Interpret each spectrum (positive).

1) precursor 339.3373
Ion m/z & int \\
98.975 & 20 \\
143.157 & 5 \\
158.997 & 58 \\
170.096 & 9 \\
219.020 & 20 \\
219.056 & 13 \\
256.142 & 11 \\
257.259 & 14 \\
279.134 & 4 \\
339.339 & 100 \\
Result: Ion formula C21H43N2O+; adduct and structure open. Retention 3.5 min.

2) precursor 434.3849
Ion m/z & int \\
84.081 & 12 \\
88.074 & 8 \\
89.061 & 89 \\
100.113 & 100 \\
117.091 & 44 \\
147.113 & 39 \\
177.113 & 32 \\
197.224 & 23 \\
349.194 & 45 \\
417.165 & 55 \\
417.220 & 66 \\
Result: Fragments with one fitting formula: 147.113 C6H15N2O2+, 100.113 C6H14N+, 89.061 C4H9O2+, 84.081 C5H10N+. Possible markers: 89.061 (polyethylene glycol unit). Retention 3.7 min.

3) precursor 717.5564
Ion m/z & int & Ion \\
125.003 & 1 &  \\
184.074 & 49 & C5H15NO4P+ \\
618.177 & 12 &  \\
658.431 & 1 &  \\
699.566 & 3 &  \\
717.555 & 100 & C39H78N2O7P+ (precursor) \\
Result: Tentatively the lipid SM 34:2;O3 (C39H77N2O7P, [M+H]+). Another ion of the same compound would help confirm this. Retention 5.0 min.

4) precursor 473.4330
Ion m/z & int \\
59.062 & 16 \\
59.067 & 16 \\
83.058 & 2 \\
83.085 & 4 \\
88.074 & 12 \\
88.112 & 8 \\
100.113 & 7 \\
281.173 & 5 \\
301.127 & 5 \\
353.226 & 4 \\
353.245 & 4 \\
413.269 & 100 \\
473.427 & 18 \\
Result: Fragments with one fitting formula: 100.113 C6H14N+, 88.112 C5H14N+. Retention 3.3 min.

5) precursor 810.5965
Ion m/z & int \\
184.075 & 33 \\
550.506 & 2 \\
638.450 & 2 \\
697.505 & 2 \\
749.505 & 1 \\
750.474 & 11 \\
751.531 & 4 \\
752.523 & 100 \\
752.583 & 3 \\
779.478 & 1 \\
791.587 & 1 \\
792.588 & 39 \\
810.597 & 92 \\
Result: Tentatively the lipid PC 38:5 (C46H82NO8P, [M+H]+). The selected precursor is its M+2 isotope peak. Retention 5.1 min.

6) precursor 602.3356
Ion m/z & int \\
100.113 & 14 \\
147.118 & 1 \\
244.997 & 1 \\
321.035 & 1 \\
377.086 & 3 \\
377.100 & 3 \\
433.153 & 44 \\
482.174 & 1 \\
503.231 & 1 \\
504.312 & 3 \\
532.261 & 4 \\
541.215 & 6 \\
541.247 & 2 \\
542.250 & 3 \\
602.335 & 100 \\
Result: Fragments with one fitting formula: 100.113 C6H14N+. Tentative formulas, best first: C30H52NO9S+, score 0.40. Retention 2.5 min.

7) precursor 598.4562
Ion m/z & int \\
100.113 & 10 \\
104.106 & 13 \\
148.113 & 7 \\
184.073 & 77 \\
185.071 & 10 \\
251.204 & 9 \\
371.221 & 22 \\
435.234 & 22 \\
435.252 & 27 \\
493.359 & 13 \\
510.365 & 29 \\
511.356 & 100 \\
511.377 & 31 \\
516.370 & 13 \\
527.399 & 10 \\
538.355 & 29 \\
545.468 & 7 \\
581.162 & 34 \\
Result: Fragments with one fitting formula: 148.113 C10H14N+, 100.113 C6H14N+. Retention 1.9 min.

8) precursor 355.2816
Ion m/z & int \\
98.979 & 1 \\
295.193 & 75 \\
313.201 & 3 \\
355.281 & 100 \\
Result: Ion formula C19H40NaO4+; adduct and structure open. Another ion of the same compound would help confirm this. Retention 2.2 min.

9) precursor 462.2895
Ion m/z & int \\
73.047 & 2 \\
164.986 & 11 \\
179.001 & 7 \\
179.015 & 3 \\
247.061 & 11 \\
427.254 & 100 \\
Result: Neutral losses: H2O + NH3 to 427.254. Tentative formulas, best first: C23H44NO6S+, score 0.10. Retention 4.6 min.

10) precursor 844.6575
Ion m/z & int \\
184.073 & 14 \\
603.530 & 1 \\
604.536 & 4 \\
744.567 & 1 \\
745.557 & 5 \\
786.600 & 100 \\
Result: Tentatively the lipid PC 40:2 (C48H92NO8P, [M+H]+). The selected precursor is its M+2 isotope peak. Retention 7.0 min.

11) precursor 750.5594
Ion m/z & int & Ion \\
184.073 & 7 & C5H15NO4P+ \\
361.273 & 2 &  \\
363.289 & 5 & C23H39O3+ \\
364.261 & 14 & C18H39NO4P+ \\
365.265 & 19 &  \\
366.267 & 10 & C21H36NO4+ \\
385.273 & 23 & C18H42O6P+ \\
386.277 & 43 &  \\
387.282 & 31 &  \\
388.261 & 2 &  \\
509.293 & 3 &  \\
510.290 & 3 &  \\
608.511 & 3 &  \\
609.523 & 100 & C34H74O6P+ \\
732.526 & 4 &  \\
748.134 & 2 &  \\
Result: Best ion formula, uncertain: C40H81NO9P+. A better scan would help confirm this. Retention 6.6 min.

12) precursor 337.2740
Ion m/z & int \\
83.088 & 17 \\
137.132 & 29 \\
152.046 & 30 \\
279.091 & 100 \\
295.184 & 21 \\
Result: Ion formula C21H37O3+; adduct and structure open. A better scan would help confirm this. Retention 7.6 min.

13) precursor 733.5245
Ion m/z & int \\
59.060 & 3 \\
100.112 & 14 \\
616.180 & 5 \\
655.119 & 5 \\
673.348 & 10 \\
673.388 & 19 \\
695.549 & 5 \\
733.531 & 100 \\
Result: Fragments with one fitting formula: 100.112 C6H14N+, 59.060 C2H7N2+. Retention 4.4 min.

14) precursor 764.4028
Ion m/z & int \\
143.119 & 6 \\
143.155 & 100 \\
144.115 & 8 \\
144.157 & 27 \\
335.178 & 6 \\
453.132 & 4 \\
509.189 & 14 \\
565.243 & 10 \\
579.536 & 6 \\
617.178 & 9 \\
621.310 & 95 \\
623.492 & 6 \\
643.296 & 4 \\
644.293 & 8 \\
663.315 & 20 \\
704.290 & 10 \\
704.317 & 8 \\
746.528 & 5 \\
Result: Fragments with one fitting formula: 143.155 C8H19N2+, 143.119 C7H15N2O+. Retention 4.7 min.

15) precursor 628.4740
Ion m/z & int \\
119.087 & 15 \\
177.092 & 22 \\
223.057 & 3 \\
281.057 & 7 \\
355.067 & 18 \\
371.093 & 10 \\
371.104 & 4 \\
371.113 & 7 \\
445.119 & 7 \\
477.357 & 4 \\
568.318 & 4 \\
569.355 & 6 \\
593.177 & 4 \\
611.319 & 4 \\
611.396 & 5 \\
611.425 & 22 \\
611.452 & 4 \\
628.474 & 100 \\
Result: Neutral losses: NH3 to 611.452. Fragments with one fitting formula: 119.087 C9H11+. Retention 4.3 min.

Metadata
Run type: pooled QC
Method: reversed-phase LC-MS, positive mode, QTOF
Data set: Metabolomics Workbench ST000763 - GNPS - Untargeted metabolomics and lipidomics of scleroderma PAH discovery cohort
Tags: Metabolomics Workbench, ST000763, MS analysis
